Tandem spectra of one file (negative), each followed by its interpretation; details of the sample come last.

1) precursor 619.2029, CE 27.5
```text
57.033 -- 6,
59.012 -- 26,
71.012 -- 16,
85.028 -- 24,
89.023 -- 13,
101.023 -- 10,
103.039 -- 46,
113.023 -- 6,
174.032 -- 6,
265.092 -- 58 C10H17O8-,
267.066 -- 6 C16H11O4-,
269.045 -- 6,
279.066 -- 10 C17H11O4-,
294.089 -- 6,
308.069 -- 8,
321.076 -- 6,
323.055 -- 8,
323.092 -- 23 C19H15O5-,
338.079 -- 10 C19H14O6-•,
341.102 -- 7,
353.103 -- 53 C20H17O6-,
395.113 -- 17,
483.150 -- 7 C22H27O12- (loss of C8H8O2),
589.192 -- 41,
590.193 -- 6,
601.192 -- 100 C30H33O13- (loss of H2O),
602.195 -- 14,
619.203 -- 34 C30H35O14- precursor
```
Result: [M-H]- of C30H36O14; probably COc1cc(C2Oc3c(OC)cc(C=CC(=O)OCC4OC(OC(C)(C)C(=O)O)C(O)C(O)C4O)cc3C2CO)ccc1O or a near isomer. (p = 0.77).
Possible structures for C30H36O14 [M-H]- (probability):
COc1cc(C2Oc3c(OC)cc(C=CC(=O)OCC4OC(OC(C)(C)C(=O)O)C(O)C(O)C4O)cc3C2CO)ccc1O (0.11)
none of these (0.89)

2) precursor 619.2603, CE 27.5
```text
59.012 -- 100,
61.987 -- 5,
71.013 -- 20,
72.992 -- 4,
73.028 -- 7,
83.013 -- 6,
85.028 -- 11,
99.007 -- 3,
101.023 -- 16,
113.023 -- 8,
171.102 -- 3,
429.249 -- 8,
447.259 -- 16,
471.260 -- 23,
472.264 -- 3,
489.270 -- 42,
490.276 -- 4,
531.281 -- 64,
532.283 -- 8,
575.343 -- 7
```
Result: Tentative composition C28H43O15-. This spectrum alone may not be enough to confirm it.

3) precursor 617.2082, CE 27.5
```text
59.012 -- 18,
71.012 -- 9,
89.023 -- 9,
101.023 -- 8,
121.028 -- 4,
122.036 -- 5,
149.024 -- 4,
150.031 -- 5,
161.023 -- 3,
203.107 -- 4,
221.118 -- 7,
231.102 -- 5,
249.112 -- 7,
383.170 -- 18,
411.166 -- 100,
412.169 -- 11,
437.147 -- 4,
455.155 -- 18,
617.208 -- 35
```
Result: Neutral losses: C6H10O5 to 455.155. Small ions: 150.031 C6H4N3O2-, 122.036 C5H4N3O-.

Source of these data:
Species named by the depositors: Citrus trifoliata
Instrument: Q Exactive
Data set: Reference metabolome of Citrus trifoliata, several tissues, redundant spectra removed
